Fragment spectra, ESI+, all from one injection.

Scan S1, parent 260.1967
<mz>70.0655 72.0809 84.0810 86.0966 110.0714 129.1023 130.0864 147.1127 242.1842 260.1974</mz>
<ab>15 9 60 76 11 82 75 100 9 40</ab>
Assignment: Main product ions: 147.1127 C6H15N2O2+, 130.0864 C6H12NO2+, 129.1023 C6H13N2O+, 86.0966 C5H12N+. Ion C12H26N3O3+, likely [M+H]+ of C12H25N3O3; structure open. Likely class: Carboxylic acids and derivatives. Retention time: 0.4 min.
Possible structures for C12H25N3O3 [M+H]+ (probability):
isoleucyl-lysine, CCC(C)C(N)C(=O)NC(CCCCN)C(=O)O, p=0.20
leucyllysine, CC(C)CC(N)C(=O)NC(CCCCN)C(=O)O, p=0.12
something else, p=0.68

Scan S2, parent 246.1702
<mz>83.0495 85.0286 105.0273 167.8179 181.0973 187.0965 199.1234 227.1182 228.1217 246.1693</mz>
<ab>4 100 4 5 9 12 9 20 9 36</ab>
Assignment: Assigned ions: 187.0965 C9H15O4+, 85.0286 C4H5O2+, 83.0495 C5H7O+. Ion formula probably C12H24NO4+. Retention time: 1.9 min.

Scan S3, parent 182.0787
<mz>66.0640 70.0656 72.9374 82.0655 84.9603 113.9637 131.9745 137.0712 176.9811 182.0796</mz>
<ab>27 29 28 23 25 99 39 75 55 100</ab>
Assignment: Fragments with one fitting formula: 137.0712 C7H9N2O+, 82.0655 C5H8N+, 70.0656 C4H8N+. Retention time: 0.8 min.

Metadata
Organism or sample type: Pseudomonas psychrophila
Acquired on: Q Exactive
Study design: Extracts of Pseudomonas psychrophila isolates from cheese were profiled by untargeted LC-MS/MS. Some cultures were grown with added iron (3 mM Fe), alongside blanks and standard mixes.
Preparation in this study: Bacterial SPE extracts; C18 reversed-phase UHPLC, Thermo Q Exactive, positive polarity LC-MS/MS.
Method: C18 RP, positive, Q Exactive
Data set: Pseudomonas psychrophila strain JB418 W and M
Keywords: bacteria, cheese culture
